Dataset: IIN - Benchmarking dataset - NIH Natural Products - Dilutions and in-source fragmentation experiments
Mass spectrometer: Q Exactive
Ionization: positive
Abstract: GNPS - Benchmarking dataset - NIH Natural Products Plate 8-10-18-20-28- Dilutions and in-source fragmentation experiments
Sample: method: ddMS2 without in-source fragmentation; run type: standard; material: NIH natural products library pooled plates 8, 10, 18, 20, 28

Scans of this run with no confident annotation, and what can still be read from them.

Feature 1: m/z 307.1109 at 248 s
strong (>30%): 231.1127 [C13H15N2O2+ loss of C2H4OS] 232.1208 [C13H16N2O2+•] 260.1147 [C14H16N2O3+•]
medium (5-30%): 203.1180 [C12H15N2O+] 132.0809 [C9H10N+] 172.0757 [C11H10NO+] 174.0918 [C11H12NO+] 259.1075 [C14H15N2O3+ loss of CH4S] 215.1192 141.0654 [C6H9N2O2+] 307.1101 [C15H19N2O3S+ (precursor)] 91.0541 [C7H7+] 243.1128 [C14H15N2O2+ loss of CH4OS] 277.1012 [C14H17N2O2S+ loss of CH2O] 248.0741 [C13H14NO2S+ loss of C2H5NO] 191.1173 [C11H15N2O+] 175.1232 [C11H15N2+] 249.1045 [C13H17N2OS+ loss of C2H2O2] 200.0699 [C12H10NO2+] 149.0411 [C9H9S+] 165.0027 120.0119 [C3H6NO2S+] 97.0653 [C6H9O+] 294.1048
weak (<5%): 52.0761
-> Ion C15H19N2O3S+, likely [M+H]+ of C15H18N2O3S; structure open. Confidence 0.79.
Possible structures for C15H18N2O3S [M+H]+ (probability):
- 0.46 CSC1(CO)C(=O)N(C)C(=Cc2ccccc2)C(=O)N1C
- 0.54 not listed

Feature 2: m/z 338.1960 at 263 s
strong (>30%): 189.0544 261.1121 [C15H17O4+ loss of C3H11NO] 243.1016 [C15H15O3+ loss of C3H13NO2]
weak (<5%): 187.0390 131.0491 333.0044 177.0552
-> Ion C18H28NO5+, likely [M+NH4]+ of C18H24O5; structure open. Likely class: Coumarins and derivatives. Confidence 0.99.
Possible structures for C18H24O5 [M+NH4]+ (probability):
- 0.19 COc1ccc2ccc(=O)oc2c1CC(O)C(C)(C)OC(C)C (in silico)
- 0.81 not listed

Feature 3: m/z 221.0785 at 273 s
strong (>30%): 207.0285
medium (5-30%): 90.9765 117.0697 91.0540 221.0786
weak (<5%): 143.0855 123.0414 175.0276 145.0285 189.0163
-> Low-mass fragments fit 91.0540 C7H7+. No formula scored well. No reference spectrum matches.
